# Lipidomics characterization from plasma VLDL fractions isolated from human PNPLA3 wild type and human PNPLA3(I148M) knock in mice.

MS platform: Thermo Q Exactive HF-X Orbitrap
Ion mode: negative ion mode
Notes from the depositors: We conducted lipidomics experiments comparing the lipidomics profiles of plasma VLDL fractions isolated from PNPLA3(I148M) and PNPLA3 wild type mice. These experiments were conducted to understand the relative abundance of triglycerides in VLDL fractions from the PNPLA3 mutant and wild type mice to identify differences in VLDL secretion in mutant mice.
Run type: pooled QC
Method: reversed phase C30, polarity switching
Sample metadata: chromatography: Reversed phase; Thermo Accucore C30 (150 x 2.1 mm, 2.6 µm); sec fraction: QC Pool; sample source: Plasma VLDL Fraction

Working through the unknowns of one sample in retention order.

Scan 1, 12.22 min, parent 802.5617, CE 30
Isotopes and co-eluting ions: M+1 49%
69.8900 4
210.8050 18
210.8173 40
255.2333 27 C16H31O2-
259.9317 5
279.2331 100 C18H31O2-
326.1349 4
334.2710 4
362.0521 4
522.3427 5 C29H48NO7-
Result: Likely formula C42H80NO8P ([M+HCOO]-, ion C43H81NO10P-). Likely class: Glycerophospholipids.

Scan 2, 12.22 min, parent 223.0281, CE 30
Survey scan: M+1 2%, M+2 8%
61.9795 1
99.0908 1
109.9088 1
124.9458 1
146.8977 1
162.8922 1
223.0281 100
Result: Reads as inorganic or metal-containing ion.

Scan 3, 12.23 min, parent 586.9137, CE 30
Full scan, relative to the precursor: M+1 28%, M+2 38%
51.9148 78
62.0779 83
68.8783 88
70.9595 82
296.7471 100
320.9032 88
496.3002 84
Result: Reads as inorganic or metal-containing ion.

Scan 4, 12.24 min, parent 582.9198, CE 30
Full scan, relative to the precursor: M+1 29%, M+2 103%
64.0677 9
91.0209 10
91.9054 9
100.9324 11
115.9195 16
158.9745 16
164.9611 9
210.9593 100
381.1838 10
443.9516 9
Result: Reads as inorganic or metal-containing ion.

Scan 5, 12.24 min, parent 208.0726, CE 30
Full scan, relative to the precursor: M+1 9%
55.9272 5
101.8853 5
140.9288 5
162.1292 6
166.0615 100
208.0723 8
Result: Precursor loses C2H2O to 166.0615. Formula candidates: C9H10N3O3- (52% of fragment height). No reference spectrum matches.

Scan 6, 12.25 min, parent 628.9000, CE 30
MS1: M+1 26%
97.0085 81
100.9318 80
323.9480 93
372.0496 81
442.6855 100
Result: Reads as inorganic or metal-containing ion.

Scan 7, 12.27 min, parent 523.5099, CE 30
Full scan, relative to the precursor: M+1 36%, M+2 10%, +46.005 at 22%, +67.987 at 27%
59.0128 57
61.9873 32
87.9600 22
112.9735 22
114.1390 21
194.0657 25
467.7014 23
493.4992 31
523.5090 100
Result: Best ion formula, uncertain: C34H67O3-.

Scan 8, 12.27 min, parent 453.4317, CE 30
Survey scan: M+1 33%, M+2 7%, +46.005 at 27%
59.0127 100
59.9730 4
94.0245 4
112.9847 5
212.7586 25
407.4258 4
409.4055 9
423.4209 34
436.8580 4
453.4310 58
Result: Composition C29H57O3-; not identified further.

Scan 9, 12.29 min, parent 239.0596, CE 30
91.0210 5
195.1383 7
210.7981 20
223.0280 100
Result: Formula candidates: C8H15O6S- (44% of fragment height); C11H12ClN2O2- (39% of fragment height). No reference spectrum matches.

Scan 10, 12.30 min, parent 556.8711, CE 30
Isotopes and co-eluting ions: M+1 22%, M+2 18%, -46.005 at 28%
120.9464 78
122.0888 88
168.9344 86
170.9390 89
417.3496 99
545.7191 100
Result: Reads as inorganic or metal-containing ion.

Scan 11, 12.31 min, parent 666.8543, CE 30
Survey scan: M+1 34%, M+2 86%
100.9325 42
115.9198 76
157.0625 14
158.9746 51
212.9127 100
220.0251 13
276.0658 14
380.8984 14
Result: Reads as inorganic or metal-containing ion.

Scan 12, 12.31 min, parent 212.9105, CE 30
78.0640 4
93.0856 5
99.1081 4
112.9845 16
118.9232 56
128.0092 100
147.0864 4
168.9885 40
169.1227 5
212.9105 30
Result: Reads as inorganic or metal-containing ion. The spectrum may be mixed.

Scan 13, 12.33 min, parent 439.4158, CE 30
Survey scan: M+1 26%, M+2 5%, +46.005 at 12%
59.0127 85
71.9700 6
87.0441 12 C4H7O2-
162.1598 8
311.8114 7
379.6860 7
393.4098 13 C27H53O-
395.3887 83 C26H51O2-
409.4051 68 C27H53O2-
439.4156 100 C28H55O3- precursor
Result: Composition C28H55O3-; not identified further.

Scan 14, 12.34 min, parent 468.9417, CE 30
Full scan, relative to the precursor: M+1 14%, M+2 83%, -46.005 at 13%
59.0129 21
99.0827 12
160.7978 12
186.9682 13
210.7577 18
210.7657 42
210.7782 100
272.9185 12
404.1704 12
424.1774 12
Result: Reads as inorganic or metal-containing ion.

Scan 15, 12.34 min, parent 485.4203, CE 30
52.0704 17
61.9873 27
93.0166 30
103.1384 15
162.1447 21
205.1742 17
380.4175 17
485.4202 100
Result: Best ion formula, uncertain: C29H57O5-. This ion alone may not settle the call. Much of the strong signal is not assigned to this ion. The spectrum may be mixed.

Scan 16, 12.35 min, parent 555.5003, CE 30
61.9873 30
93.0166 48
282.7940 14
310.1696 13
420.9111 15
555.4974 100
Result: Best ion formula, uncertain: C34H67O5-. This ion alone may not settle the call. Much of the strong signal is not assigned to this ion. The spectrum may be mixed.

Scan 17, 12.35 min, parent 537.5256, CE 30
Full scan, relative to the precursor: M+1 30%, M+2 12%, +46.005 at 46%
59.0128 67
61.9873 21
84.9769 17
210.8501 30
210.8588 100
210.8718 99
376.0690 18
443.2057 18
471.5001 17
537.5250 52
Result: Reads as inorganic or metal-containing ion.

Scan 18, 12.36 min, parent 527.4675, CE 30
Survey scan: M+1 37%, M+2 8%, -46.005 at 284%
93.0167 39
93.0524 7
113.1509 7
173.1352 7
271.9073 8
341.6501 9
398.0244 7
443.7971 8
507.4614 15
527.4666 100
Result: Best ion formula, uncertain: C32H63O5-. This ion alone may not settle the call.

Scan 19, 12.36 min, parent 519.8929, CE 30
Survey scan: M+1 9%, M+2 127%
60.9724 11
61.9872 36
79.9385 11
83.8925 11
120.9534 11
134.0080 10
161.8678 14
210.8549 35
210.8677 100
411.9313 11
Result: Reads as inorganic or metal-containing ion.

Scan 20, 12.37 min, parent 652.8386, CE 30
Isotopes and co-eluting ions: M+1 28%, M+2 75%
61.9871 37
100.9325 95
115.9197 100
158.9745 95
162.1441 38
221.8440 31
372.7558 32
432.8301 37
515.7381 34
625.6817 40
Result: Reads as inorganic or metal-containing ion.

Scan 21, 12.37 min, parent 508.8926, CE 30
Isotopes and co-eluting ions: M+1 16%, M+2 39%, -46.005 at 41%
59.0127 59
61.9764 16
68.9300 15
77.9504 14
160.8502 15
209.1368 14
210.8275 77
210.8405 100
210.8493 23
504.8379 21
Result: Reads as inorganic or metal-containing ion.

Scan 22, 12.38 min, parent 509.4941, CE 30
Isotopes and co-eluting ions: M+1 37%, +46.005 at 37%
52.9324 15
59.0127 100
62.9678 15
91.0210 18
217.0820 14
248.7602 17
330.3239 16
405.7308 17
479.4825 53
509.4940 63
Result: Best ion formula, uncertain: C33H65O3-.

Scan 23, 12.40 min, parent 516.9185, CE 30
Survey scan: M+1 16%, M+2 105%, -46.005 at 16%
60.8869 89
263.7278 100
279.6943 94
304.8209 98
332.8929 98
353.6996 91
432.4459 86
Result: Reads as inorganic or metal-containing ion.

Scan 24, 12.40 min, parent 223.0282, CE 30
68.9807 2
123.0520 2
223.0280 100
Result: Reads as inorganic or metal-containing ion. This scan alone may not settle the call.

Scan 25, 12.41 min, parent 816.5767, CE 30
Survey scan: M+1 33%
122.9625 5
209.9933 5
269.2488 30 C17H33O2-
279.2329 100 C18H31O2-
324.9021 5
325.7040 6
541.2718 5
Result: Best ion formula, uncertain: C44H83NO10P-.

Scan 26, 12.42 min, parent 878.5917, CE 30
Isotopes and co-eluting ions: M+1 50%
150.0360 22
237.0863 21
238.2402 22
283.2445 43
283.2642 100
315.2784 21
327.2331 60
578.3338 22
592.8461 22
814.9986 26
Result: Tentatively the lipid PC 40:6 (C48H84NO8P, [M+HCOO]-).

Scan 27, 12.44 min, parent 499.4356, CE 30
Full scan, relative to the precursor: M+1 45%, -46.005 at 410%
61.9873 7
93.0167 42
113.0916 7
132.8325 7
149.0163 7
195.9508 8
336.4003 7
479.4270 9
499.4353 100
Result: Best ion formula, uncertain: C30H59O5-. This ion alone may not settle the call.

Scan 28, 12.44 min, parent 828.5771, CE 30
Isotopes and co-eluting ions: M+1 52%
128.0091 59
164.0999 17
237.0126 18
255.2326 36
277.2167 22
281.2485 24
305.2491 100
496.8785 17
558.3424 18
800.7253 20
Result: Likely the lipid PC 36:3 (C44H82NO8P, [M+HCOO]-).

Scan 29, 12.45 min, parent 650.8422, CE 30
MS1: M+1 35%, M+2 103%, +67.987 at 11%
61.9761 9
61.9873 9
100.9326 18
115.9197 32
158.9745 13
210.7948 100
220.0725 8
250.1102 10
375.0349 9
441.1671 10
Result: Reads as inorganic or metal-containing ion.

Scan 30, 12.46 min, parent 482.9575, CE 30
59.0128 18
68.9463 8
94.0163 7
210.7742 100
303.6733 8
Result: Reads as inorganic or metal-containing ion. The spectrum may be mixed.

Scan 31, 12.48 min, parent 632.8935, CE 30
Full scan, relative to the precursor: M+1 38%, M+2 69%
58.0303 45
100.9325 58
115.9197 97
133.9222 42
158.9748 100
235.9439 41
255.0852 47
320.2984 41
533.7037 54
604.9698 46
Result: Reads as inorganic or metal-containing ion.

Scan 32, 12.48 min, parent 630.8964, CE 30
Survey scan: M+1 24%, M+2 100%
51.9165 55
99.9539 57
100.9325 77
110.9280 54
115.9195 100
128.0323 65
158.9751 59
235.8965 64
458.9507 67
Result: Reads as inorganic or metal-containing ion.

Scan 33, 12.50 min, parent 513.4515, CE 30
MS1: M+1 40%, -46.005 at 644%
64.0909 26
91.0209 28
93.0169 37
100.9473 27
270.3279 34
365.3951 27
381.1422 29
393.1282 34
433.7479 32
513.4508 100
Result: Best ion formula, uncertain: C31H61O5-. This ion alone may not settle the call. Much of the strong signal is not assigned to this ion.

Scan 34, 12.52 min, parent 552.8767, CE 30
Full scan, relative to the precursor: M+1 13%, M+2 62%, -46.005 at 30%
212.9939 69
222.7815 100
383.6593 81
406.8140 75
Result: Reads as inorganic or metal-containing ion.
